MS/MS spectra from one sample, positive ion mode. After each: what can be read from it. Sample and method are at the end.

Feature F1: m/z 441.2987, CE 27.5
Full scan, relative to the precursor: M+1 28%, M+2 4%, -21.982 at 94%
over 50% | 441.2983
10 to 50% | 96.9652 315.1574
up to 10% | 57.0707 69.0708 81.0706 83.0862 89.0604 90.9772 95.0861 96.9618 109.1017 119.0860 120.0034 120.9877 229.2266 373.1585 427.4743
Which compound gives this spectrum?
The ion is C26H42NaO4+. A better scan would help confirm this. RT 19.7 min.

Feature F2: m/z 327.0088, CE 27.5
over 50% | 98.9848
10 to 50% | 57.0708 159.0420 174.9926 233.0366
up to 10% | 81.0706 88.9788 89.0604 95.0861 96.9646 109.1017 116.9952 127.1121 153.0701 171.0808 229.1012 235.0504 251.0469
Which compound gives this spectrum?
Ion formula probably C9H19Cl3O4P+. The spectrum may be mixed. RT 19.7 min.

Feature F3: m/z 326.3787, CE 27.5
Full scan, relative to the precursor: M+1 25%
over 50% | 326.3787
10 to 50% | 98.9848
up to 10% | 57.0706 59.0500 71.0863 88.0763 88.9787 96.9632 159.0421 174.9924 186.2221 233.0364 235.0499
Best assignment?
Ion formula probably C22H48N+. RT 19.7 min.

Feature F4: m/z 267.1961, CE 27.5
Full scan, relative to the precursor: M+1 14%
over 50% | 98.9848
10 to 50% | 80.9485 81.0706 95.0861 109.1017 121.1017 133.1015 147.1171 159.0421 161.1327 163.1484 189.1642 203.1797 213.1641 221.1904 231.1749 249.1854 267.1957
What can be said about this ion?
The ion is C16H27O3+. RT 19.7 min.
Annotated peaks: 81.0706 C6H9+ | 95.0861 C7H11+ | 109.1017 C8H13+ | 121.1017 C9H13+ | 133.1015 C10H13+ | 147.1171 C11H15+ | 161.1327 C12H17+ | 163.1484 C12H19+ | 189.1642 C14H21+ | 203.1797 C15H23+ | 213.1641 C16H21+ | 221.1904 C15H25O+ | 231.1749 C16H23O+ | 249.1854 C16H25O2+ | 267.1957 C16H27O3+ precursor

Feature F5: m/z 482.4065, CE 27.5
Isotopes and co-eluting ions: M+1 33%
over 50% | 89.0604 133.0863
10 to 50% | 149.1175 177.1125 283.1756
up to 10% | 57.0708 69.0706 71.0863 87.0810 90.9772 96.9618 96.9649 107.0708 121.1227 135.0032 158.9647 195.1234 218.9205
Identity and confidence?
C25H56NO7+; most likely C25H52O7 as [M+NH4]+. No structure assigned. RT 19.7 min.
Annotated peaks: 71.0863 C5H11+ | 107.0708 C4H11O3+ | 149.1175 C7H17O3+ | 195.1234 C8H19O5+ | 283.1756 C12H27O7+
Candidates for C25H52O7 [M+NH4]+, with the chance of each: CCCCCCCCCCCCCOCCOCCOCCOCCOCCOCCO 24% | CCCCCCCCCCCC(C)OCCOCCOCCOCCOCCOCCO (in silico) 8% | not listed 68%

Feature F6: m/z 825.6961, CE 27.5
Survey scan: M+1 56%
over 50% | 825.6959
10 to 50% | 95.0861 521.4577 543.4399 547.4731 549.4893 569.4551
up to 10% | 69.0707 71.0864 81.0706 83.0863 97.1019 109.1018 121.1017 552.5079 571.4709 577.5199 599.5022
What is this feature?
C51H94NaO6+; most likely C51H94O6 as [M+Na]+. No structure assigned. RT 19.7 min.
Annotated peaks: 69.0707 C5H9+ | 71.0864 C5H11+ | 81.0706 C6H9+ | 83.0863 C6H11+ | 95.0861 C7H11+ | 97.1019 C7H13+ | 109.1018 C8H13+ | 121.1017 C9H13+ | 521.4577 C33H61O4+ | 543.4399 C33H60NaO4+ | 547.4731 C35H63O4+ | 549.4893 C35H65O4+ | 569.4551 C35H62NaO4+ | 571.4709 C35H64NaO4+ | 599.5022 C37H68NaO4+ | 825.6959 C51H94NaO6+ precursor

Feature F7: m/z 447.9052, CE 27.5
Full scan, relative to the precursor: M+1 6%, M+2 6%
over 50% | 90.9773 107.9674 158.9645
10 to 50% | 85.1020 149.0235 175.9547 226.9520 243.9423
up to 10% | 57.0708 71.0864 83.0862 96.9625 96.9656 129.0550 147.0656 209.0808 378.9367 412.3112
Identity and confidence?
Reads as inorganic or metal-containing ion. RT 19.7 min.

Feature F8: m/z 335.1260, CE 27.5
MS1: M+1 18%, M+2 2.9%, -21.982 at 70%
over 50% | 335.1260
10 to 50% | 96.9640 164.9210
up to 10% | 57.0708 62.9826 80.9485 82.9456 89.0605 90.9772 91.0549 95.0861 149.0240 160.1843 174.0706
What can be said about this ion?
The ion is C19H20NaO4+. Another ion of the same compound would help confirm this. RT 19.7 min.

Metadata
Organism: Homo sapiens
Acquired on: Thermo Q Exactive Orbitrap
Sample metadata: clinical group: healthy; extract: acetonitrile phase (polar lipids); material: adipose tissue; chromatography: Reversed phase; Thermo Accucore C18 (150 x 2.1mm,2.6um); extraction phase: ACN; sample source: Abdominal WAT
Title: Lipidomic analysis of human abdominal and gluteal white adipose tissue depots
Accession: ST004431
